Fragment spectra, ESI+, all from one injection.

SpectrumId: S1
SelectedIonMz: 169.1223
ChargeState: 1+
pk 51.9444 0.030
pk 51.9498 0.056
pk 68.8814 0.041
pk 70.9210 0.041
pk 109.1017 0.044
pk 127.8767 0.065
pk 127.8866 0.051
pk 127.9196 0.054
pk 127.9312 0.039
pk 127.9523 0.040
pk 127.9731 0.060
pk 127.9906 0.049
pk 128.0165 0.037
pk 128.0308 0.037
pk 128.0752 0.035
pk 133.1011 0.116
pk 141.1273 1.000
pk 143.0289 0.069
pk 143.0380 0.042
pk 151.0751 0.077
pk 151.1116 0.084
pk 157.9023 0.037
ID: C10H17O2+; most likely C10H16O2 as [M+H]+. No structure assigned. This scan alone may not settle the call. Estimated probability 0.71. tR 349 s.
Peaks: m/z 151.1116 C10H15O+ (loss of H2O); m/z 141.1273 C9H17O+ (loss of CO); m/z 133.1011 C10H13+ (loss of 2 H2O); m/z 109.1017 C8H13+ (loss of C2H4O2)

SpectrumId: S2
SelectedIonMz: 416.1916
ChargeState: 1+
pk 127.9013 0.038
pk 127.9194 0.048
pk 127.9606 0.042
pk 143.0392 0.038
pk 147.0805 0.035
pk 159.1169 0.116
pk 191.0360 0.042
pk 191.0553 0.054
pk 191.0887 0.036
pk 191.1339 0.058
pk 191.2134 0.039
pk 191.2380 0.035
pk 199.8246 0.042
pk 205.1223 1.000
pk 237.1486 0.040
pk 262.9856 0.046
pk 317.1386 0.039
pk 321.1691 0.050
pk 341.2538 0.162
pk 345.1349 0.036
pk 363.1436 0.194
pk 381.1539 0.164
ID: Best ion formula, uncertain: C19H30NO9+. Estimated probability 0.63. tR 380 s.
Peaks: m/z 381.1539 C19H25O8+ (loss of H2O + NH3); m/z 363.1436 C19H23O7+ (loss of 2 H2O + NH3); m/z 321.1691 C18H25O5+ (loss of CH5NO4); m/z 205.1223 C13H17O2+; m/z 191.0553 C7H11O6+; m/z 159.1169 C12H15+

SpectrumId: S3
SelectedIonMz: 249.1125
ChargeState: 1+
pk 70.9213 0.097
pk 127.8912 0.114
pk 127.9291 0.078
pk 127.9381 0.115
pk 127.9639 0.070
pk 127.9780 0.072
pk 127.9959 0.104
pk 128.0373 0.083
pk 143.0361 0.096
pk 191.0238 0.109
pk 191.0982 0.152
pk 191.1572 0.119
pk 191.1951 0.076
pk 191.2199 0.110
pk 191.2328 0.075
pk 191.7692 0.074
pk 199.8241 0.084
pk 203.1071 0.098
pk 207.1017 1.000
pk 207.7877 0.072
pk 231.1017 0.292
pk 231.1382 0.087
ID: Best ion formula, uncertain: C14H17O4+. Estimated probability 0.58. tR 377 s.
Peaks: m/z 231.1017 C14H15O3+ (loss of H2O); m/z 207.1017 C12H15O3+ (loss of C2H2O); m/z 203.1071 C13H15O2+ (loss of CH2O2)

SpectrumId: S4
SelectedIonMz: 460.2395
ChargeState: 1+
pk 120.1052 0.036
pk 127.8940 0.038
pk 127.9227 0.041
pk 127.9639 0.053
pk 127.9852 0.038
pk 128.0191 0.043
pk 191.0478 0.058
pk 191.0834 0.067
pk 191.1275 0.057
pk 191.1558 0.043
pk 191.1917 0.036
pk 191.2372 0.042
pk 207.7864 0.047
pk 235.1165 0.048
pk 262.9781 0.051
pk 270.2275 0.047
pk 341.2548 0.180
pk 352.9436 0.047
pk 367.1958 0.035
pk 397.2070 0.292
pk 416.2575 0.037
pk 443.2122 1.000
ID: Mass differences fit NH3 to 443.2122. tR 321 s.

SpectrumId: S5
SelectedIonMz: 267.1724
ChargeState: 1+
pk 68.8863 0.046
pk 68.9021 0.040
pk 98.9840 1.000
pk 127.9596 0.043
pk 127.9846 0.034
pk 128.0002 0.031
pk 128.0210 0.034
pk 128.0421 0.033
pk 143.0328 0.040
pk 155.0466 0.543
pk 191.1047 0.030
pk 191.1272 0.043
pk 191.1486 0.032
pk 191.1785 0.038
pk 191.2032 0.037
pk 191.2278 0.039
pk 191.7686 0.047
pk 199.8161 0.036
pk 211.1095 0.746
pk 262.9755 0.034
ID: [M+H]+ of C12H27O4P, probably Tributyl phosphate, CCCCOP(=O)(OCCCC)OCCCC. Class: Organic phosphoric acids and derivatives. Estimated probability 0.87. tR 631 s.
Peaks: m/z 211.1095 C8H20O4P+ (piece *OP(=O)(OCCCC)OCCCC); m/z 155.0466 C4H12O4P+; m/z 98.9840 H4O4P+
Chance of each structure for C12H27O4P [M+H]+: 0.87 Tributyl phosphate, CCCCOP(=O)(OCCCC)OCCCC; 0.13 not listed

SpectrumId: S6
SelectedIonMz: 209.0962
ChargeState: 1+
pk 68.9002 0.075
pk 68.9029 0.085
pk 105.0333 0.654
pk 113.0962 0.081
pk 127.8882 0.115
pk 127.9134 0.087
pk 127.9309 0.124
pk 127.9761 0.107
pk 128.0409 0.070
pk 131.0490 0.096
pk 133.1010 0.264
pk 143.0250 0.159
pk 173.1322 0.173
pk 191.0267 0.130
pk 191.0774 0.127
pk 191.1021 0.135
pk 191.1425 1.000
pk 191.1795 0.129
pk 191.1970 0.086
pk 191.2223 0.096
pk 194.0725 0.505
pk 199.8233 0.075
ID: Best ion formula, uncertain: C15H13O+. Some main peaks are unassigned, so the spectrum may be mixed. tR 469 s.

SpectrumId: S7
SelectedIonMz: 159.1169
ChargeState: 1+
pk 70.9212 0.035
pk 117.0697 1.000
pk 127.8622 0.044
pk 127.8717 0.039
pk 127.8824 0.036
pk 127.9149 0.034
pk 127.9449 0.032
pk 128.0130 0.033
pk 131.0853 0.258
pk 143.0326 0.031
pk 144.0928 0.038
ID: Best ion formula, uncertain: C12H15+. This ion alone may not settle the call. Estimated probability 0.90. tR 447 s.
Peaks: m/z 131.0853 C10H11+ (loss of C2H4); m/z 117.0697 C9H9+ (loss of C3H6)

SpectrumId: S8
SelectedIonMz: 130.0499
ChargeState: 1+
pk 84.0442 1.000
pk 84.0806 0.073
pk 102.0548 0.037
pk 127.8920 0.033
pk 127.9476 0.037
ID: C5H8NO3+; most likely C5H7NO3 as [M+H]+. No structure assigned. Estimated probability 0.82. tR 309 s.
Peaks: m/z 84.0442 C4H6NO+ (loss of CH2O2)

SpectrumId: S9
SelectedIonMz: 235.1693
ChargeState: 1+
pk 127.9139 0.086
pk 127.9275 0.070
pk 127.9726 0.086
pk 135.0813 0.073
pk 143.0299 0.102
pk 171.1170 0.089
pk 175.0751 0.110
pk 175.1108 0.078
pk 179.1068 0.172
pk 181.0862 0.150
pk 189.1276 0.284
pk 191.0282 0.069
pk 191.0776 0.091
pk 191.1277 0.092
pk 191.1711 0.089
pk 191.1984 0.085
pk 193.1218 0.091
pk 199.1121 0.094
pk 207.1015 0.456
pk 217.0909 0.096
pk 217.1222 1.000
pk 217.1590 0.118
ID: Best ion formula, uncertain: C15H23O2+. Some main peaks are unassigned, so the spectrum may be mixed. tR 354 s.

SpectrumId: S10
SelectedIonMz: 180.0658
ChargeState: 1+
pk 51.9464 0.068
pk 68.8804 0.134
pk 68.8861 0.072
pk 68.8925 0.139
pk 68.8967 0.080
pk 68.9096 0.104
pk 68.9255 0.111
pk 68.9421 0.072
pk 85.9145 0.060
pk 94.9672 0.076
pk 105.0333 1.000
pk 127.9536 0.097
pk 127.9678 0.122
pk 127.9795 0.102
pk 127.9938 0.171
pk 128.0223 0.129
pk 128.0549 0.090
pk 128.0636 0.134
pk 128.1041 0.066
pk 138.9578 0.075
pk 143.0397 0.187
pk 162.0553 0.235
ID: Best ion formula, uncertain: C9H10NO3+. Some main peaks are unassigned, so the spectrum may be mixed. tR 690 s.

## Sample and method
MS platform: LTQ Orbitrap
Study design: Postprandial urine metabolomics in a randomized, single-blinded, two-arm trial of bilberry (Vaccinium myrtillus) and blueberry (Vaccinium corymbosum) supplements. Urine was collected at baseline and several times after intake to follow metabolite kinetics. The data were used to test feature-based molecular networking with nutrition-specific spectral libraries.
This injection: run type: pooled QC; method: positive ionization, DDA, LTQ Orbitrap
Study: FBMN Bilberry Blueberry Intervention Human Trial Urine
Keywords: Metabolomics, Clinical trial, Human Urine, High Resolution LC-MS
